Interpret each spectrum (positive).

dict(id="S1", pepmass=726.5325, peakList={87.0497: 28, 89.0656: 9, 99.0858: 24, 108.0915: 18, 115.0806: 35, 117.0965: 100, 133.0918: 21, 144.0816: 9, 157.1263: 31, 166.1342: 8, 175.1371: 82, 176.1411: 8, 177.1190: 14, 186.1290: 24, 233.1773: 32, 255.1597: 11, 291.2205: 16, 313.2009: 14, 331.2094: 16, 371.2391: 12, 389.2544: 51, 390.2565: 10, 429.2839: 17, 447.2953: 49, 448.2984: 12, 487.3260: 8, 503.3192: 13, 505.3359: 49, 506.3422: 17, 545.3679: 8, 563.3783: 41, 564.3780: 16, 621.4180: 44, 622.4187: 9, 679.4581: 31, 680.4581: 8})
Fragments with one fitting formula: 144.0816 C10H10N+. Elutes at 9.2 min.

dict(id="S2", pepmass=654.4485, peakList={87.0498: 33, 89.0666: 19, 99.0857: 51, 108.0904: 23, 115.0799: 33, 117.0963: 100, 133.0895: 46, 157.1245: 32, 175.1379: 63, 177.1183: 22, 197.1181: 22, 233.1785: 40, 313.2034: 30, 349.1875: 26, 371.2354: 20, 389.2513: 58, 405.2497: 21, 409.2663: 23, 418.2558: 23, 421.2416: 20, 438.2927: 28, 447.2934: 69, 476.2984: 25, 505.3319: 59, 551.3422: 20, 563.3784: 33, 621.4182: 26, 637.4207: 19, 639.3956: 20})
Mass differences fit NH3 to 637.4207. Fragments with one fitting formula: 157.1245 C9H17O2+. Elutes at 9.4 min.

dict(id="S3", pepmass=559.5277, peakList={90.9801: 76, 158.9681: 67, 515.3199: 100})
Reads as inorganic or metal-containing ion. A better scan would help confirm this. Elutes at 11.6 min.

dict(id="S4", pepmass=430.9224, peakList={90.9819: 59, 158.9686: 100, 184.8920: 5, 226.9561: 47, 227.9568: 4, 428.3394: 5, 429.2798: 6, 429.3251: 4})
Reads as inorganic or metal-containing ion. A better scan would help confirm this. Elutes at 12.2 min.

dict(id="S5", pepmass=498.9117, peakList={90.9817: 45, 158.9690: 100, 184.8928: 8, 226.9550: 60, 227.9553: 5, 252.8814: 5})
Reads as inorganic or metal-containing ion. Elutes at 12.2 min.

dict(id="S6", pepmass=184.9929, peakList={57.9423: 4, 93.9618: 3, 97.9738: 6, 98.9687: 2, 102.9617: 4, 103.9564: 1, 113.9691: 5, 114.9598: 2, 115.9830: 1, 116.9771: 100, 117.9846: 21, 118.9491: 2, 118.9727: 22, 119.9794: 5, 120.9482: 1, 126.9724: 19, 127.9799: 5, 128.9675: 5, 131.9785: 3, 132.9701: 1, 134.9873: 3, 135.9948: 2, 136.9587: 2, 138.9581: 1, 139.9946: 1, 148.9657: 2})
Reads as inorganic or metal-containing ion. Elutes at 12.4 min.

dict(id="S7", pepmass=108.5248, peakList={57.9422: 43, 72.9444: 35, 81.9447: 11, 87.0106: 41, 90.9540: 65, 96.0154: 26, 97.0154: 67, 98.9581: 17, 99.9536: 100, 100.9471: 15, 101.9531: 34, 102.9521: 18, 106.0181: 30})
Reads as inorganic or metal-containing ion. Elutes at 12.4 min.

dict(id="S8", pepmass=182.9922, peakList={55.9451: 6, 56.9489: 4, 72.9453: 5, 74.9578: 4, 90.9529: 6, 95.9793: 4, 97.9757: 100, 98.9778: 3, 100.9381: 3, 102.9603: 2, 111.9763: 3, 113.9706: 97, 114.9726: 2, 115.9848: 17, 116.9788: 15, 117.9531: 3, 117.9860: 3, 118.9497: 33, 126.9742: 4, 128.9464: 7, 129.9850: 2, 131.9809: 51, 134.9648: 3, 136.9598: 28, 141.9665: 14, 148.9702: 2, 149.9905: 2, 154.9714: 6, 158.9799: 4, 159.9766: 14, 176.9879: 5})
Reads as inorganic or metal-containing ion. Elutes at 12.5 min.

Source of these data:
Instrument: impact
Run type: pooled QC
Method: LC-MS C18 positive ESI, maXis Impact
Tags: Chagas, fecal, Trypanosoma cruzi
Accession: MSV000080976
